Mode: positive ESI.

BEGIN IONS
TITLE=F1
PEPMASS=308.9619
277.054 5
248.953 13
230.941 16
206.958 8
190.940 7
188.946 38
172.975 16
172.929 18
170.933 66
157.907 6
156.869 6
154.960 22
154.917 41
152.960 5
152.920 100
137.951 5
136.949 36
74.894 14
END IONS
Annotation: Likely inorganic or metal-containing ion. Retention 231 s.

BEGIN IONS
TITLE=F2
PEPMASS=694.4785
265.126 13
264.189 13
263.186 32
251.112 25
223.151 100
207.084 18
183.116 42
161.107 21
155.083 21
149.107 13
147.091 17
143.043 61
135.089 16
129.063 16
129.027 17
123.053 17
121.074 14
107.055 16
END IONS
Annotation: By mass alone: 147.091 C9H11N2+. Retention 348 s.

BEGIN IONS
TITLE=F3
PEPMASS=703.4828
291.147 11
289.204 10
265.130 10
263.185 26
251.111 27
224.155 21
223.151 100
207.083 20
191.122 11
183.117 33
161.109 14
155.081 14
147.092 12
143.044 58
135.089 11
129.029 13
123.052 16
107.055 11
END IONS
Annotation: By mass alone: 143.044 C5H7N2O3+. Retention 358 s.

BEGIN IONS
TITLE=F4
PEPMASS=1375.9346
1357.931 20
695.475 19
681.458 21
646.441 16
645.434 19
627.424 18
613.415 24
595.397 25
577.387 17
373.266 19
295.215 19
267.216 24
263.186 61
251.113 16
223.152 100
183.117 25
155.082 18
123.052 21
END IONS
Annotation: Tentatively swinholide B, COC1CC(C)OC(CCC(C)C(O)C(C)C2OC(=O)C=CC(C)=CCC(O)CC3C=CCC(CC(OC)C(C)C(O)CC(O)C(C)C(C(C)C(O)C(C)CCC4CC(OC)CC(C)O4)OC(=O)C=CC(C)=CCC(O)CC4C=CCC(CC(OC)CC(O)CC(O)C2C)O4)O3)C1 or a related isomer (C77H130O20, [M+H]+). Some main peaks are unassigned, so the spectrum may be mixed. Retention 383 s.

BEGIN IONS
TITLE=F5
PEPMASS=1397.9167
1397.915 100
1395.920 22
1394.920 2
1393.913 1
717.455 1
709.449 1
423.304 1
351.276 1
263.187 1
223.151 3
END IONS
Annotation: Composition C77H130NaO20+; not identified further. This ion alone may not settle the call. Retention 394 s.

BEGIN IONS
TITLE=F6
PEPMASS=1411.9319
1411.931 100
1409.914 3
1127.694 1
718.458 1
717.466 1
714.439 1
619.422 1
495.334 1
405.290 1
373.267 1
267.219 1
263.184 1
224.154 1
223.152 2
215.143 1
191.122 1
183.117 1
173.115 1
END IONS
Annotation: Best ion formula, uncertain: C78H132NaO20+. A better scan would help confirm this. Retention 403 s.

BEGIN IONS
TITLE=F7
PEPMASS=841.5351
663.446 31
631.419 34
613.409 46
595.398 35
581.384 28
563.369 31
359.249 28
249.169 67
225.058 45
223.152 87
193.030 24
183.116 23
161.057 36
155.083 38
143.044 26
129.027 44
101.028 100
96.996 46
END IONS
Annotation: By mass alone: 143.044 C5H7N2O3+. Retention 429 s.

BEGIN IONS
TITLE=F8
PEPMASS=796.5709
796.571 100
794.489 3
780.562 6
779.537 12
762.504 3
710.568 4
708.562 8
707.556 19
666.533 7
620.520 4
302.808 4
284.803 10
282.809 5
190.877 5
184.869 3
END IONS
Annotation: Neutral losses: NH3 to 779.537, C3H2O3 to 710.568. Retention 505 s.

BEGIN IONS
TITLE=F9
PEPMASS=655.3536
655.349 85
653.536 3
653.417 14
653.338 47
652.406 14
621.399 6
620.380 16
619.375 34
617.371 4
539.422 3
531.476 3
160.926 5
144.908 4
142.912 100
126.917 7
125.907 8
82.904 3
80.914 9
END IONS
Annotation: Best ion formula, uncertain: C34H58Cl2NaO6+. Retention 606 s.

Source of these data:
Species: Rivulariaceae (cyanobacteria)
MS platform: maXis
Sample: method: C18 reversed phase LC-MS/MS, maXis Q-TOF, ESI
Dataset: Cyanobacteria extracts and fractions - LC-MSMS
